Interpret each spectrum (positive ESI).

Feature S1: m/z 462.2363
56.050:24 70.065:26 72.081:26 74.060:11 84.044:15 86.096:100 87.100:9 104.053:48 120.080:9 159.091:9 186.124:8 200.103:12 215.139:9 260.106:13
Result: Low-mass fragments fit 159.091 C10H11N2+, 120.080 C8H10N+, 86.096 C5H12N+, 84.044 C4H6NO+, 74.060 C3H8NO+, 72.081 C4H10N+, 70.065 C4H8N+, 56.050 C3H6N+. Retention time: 3.8 min.

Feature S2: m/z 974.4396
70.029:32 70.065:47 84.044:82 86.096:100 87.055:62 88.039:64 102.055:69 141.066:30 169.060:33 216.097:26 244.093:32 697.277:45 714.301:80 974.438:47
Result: Low-mass fragments fit 169.060 C7H9N2O3+, 141.066 C6H9N2O2+, 102.055 C4H8NO2+, 88.039 C3H6NO2+, 87.055 C3H7N2O+, 86.096 C5H12N+, 84.044 C4H6NO+, 70.065 C4H8N+, 70.029 C3H4NO+. Retention time: 4.1 min.

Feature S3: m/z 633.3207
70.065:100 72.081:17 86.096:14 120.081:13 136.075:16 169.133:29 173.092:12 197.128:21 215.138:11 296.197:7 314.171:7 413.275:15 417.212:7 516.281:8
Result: C30H45N6O9+; most likely C30H44N6O9 as [M+H]+. No structure assigned. This scan alone may not settle the call. Estimated probability 0.74. Retention time: 4.3 min.
Fragment ions: 70.065 = C4H8N+; 72.081 = C4H10N+; 86.096 = C5H12N+; 120.081 = C8H10N+; 136.075 = C8H10NO+; 169.133 = C9H17N2O+; 173.092 = C7H13N2O3+; 197.128 = C10H17N2O2+; 215.138 = C10H19N2O3+; 296.197 = C15H26N3O3+; 314.171 = C14H24N3O5+; 516.281 = C26H38N5O6+ (loss of C4H7NO3)

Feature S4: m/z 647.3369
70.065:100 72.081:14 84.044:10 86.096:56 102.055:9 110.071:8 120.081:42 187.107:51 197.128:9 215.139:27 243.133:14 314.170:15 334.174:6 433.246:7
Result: Low-mass fragments fit 120.081 C8H10N+, 110.071 C5H8N3+, 102.055 C4H8NO2+, 86.096 C5H12N+, 84.044 C4H6NO+, 72.081 C4H10N+, 70.065 C4H8N+. Retention time: 4.5 min.

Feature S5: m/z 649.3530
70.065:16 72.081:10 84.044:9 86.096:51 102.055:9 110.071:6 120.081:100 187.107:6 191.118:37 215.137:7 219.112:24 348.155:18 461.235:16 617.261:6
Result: Best ion formula, uncertain: C31H49N6O9+. Estimated probability 0.56. Retention time: 4.6 min.
Fragment ions: 70.065 = C4H8N+; 72.081 = C4H10N+; 84.044 = C4H6NO+; 86.096 = C5H12N+; 102.055 = C4H8NO2+; 110.071 = C5H8N3+; 120.081 = C8H10N+; 187.107 = C8H15N2O3+; 191.118 = C11H15N2O+; 219.112 = C12H15N2O2+; 348.155 = C17H22N3O5+; 461.235 = C18H33N6O8+ (loss of C13H16O)

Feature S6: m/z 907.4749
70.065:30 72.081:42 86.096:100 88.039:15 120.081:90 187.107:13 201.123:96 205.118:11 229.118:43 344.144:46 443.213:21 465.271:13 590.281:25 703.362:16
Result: Low-mass fragments fit 120.081 C8H10N+, 88.039 C3H6NO2+, 86.096 C5H12N+, 72.081 C4H10N+, 70.065 C4H8N+. Retention time: 5.0 min.

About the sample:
Organism: Mus musculus
Acquired on: Q Exactive
Run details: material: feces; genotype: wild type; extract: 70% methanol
Project: BAAT knockout mouse metabolome
